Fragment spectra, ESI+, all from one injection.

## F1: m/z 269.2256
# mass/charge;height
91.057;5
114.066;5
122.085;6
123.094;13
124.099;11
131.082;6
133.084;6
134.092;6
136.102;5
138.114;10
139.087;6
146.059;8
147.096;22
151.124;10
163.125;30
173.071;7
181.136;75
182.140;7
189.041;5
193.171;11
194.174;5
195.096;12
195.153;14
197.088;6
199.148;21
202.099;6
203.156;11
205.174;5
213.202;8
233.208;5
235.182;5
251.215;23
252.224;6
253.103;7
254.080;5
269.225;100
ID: Neutral losses: H2O to 251.215. RT 288 s.

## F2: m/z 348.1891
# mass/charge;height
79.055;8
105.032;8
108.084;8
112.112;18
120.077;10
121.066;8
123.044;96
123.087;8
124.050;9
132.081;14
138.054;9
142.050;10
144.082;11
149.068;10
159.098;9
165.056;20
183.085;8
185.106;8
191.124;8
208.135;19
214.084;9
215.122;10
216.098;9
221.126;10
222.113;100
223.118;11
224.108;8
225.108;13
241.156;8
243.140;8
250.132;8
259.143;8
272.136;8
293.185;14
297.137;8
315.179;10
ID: Fragments with one fitting formula: 142.050 C6H8NO3+, 132.081 C9H10N+, 112.112 C7H14N+, 79.055 C6H7+. RT 291 s.

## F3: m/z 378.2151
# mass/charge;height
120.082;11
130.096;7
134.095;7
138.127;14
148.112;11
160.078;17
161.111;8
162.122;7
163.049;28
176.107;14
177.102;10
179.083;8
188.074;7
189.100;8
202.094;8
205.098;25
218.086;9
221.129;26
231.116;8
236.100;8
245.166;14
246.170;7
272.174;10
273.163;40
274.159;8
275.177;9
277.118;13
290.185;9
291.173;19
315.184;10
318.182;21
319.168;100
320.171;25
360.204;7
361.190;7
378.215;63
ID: Ion formula probably C18H28N5O4+. This scan alone may not settle the call. RT 298 s.

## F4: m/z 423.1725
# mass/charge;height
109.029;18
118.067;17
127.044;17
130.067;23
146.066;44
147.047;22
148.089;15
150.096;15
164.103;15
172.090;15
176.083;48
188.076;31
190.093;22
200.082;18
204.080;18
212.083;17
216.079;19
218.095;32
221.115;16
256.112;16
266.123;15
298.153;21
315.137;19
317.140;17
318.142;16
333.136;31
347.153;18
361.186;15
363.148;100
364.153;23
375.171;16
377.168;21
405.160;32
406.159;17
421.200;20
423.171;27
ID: Neutral losses: H2O to 405.160, CH2O2 to 377.168, CH4S to 375.171. RT 284 s.

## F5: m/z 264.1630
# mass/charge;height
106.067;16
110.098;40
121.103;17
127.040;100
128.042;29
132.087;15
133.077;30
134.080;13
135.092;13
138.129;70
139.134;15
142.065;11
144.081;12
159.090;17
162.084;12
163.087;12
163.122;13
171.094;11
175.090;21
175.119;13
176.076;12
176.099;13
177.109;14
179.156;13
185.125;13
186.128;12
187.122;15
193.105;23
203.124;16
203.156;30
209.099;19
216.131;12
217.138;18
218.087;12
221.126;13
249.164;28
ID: No confident match or formula. RT 283 s.

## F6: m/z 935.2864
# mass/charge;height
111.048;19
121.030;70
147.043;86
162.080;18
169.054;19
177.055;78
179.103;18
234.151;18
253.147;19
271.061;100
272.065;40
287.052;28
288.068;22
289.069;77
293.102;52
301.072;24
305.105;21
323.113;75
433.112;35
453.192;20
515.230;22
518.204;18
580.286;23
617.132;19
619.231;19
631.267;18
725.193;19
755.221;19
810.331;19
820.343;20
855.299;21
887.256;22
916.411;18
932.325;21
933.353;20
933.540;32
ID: Likely formula C43H50O23 ([M+H]+, ion C43H51O23+). This scan alone may not settle the call. RT 309 s.
Candidates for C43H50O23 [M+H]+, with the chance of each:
  COc1cc(C=CC(=O)OC2C(C)OC(OCC3OC(OC4=C(c5ccc(O)c(O)c5)OC5=CC(O)C=C(OC6OC(CO)C(O)C(O)C6O)C5=C4)C(O)C(O)C3O)C(O)C2O)ccc1O (in silico): 13%
  none of these: 87%
Peak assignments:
  m/z 147.043 C9H7O2+
  m/z 177.055 C10H9O3+
  m/z 271.061 C15H11O5+
  m/z 289.069 C15H13O6+
  m/z 293.102 C15H17O6+
  m/z 301.072 C16H13O6+
  m/z 323.113 C16H19O7+
  m/z 433.112 C21H21O10+
  m/z 453.192 C26H29O7+
  m/z 617.132 C25H29O18+
  m/z 725.193 C32H37O19+
  m/z 887.256 C42H47O21+ (loss of CH4O2)

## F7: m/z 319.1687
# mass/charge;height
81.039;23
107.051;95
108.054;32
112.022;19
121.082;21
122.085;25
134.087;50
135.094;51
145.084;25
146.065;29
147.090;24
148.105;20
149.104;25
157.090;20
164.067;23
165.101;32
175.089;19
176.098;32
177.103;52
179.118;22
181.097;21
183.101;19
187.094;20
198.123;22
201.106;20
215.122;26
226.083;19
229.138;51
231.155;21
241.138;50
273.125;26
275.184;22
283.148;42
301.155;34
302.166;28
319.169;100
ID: Formula candidates: C14H27N2O4S+, score 0.20. Neutral losses: 2 H2O to 283.148, C2H6O to 273.125. RT 287 s.

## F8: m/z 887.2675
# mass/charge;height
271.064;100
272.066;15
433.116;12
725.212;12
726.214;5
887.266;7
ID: Likely formula C42H47O21 ([M]+, ion C42H47O21+). RT 297 s.

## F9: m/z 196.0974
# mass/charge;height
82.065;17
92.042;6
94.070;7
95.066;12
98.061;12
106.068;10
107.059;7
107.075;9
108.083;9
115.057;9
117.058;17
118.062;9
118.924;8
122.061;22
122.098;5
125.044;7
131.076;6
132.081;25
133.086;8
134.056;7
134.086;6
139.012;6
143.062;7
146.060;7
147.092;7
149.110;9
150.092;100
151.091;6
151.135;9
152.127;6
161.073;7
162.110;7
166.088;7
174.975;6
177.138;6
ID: Likely formula C10H13NO3 ([M+H]+, ion C10H14NO3+). RT 315 s.
Peak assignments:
  m/z 82.065 C5H8N+ (loss of C5H6O3)
  m/z 98.061 C5H8NO+ (loss of C5H6O2)
  m/z 117.058 C8H7N+•
  m/z 122.098 C8H12N+ (loss of C2H2O3)
  m/z 132.081 C9H10N+ (loss of CH2O2 + H2O)
  m/z 146.060 C9H8NO+ (loss of CH6O2)
  m/z 150.092 C9H12NO+ (loss of CH2O2)

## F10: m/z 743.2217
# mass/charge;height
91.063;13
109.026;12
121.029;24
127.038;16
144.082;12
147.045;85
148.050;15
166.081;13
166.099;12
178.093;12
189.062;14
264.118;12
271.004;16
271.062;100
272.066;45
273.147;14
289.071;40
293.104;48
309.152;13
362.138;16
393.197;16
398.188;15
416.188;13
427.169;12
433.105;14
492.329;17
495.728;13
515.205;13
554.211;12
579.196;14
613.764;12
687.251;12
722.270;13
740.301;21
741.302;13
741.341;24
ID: Ion formula probably C36H39O17+. This scan alone may not settle the call. RT 304 s.

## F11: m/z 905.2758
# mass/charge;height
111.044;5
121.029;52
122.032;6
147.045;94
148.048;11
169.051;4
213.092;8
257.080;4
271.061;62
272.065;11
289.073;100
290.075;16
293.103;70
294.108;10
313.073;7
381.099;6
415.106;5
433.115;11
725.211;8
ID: Likely formula C42H48O22 ([M+H]+, ion C42H49O22+). This scan alone may not settle the call. RT 303 s.
Candidates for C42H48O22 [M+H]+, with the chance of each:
  CC1OC(OCC2OC(OC3=C(c4ccc(O)c(O)c4)OC4=CC(O)C=C(OC5OC(CO)C(O)C(O)C5O)C4=C3)C(O)C(O)C2O)C(O)C(O)C1OC(=O)C=Cc1ccc(O)cc1 (in silico): 10%
  none of these: 90%
Peak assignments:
  m/z 111.044 C6H7O2+
  m/z 121.029 C7H5O2+
  m/z 147.045 C9H7O2+
  m/z 213.092 C14H13O2+
  m/z 257.080 C15H13O4+
  m/z 271.061 C15H11O5+
  m/z 289.073 C15H13O6+
  m/z 293.103 C15H17O6+
  m/z 381.099 C21H17O7+
  m/z 415.106 C14H23O14+

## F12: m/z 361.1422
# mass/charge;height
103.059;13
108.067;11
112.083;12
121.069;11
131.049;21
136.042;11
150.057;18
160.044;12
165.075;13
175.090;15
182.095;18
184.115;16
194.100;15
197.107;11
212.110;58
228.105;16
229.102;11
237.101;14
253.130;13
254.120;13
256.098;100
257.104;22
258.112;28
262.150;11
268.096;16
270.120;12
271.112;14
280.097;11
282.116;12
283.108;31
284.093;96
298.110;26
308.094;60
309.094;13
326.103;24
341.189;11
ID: Formula candidates: C15H25N2O6S+, score 0.17. Neutral losses: C5H8O4 to 229.102. RT 296 s.

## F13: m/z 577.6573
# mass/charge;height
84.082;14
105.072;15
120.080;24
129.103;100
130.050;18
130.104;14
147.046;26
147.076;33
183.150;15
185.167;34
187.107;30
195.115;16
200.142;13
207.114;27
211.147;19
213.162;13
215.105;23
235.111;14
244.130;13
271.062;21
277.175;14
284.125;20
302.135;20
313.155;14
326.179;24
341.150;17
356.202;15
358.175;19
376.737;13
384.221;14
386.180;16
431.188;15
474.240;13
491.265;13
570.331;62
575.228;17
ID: Fragments with one fitting formula: 130.050 C5H8NO3+, 129.103 C6H13N2O+, 120.080 C8H10N+, 84.082 C5H10N+. RT 299 s.

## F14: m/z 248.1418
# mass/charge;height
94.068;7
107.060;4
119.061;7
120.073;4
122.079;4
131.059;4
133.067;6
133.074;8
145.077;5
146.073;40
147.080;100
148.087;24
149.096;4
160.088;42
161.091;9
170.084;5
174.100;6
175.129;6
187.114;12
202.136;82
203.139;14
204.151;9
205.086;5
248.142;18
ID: Ion formula probably C13H18N3O2+. RT 296 s.
Peak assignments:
  m/z 107.060 C6H7N2+ (loss of C7H11NO2)
  m/z 119.061 C7H7N2+ (loss of C6H11NO2)
  m/z 131.059 C8H7N2+ (loss of C5H11NO2)
  m/z 146.073 C10H10O+•
  m/z 147.080 C10H11O+ (loss of C3H7N3O)
  m/z 148.087 C8H10N3+ (loss of C5H8O2)
  m/z 149.096 C10H13O+ (loss of C3H5N3O)
  m/z 204.151 C12H18N3+ (loss of CO2)
  m/z 248.142 C13H18N3O2+ (precursor)

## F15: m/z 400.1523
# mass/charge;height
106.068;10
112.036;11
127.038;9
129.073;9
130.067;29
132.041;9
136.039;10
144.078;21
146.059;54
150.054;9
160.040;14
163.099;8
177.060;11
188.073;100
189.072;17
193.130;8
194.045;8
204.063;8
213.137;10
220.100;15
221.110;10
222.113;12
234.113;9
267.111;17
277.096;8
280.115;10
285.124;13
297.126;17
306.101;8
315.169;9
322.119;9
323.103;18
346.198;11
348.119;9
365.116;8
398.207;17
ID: Ion formula probably C20H22N3O6+. This scan alone may not settle the call. RT 305 s.

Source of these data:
Species: Solanum tuberosum
MS platform: maXis Impact
Preparation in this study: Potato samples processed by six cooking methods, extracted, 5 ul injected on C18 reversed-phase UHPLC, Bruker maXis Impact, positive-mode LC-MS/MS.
Material: potato tuber
Flesh color: Red
Method: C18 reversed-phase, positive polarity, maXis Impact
Strain: All Red
Treatment: Chips
Title: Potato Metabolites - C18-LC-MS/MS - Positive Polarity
Tags: Potato metabolites
Accession: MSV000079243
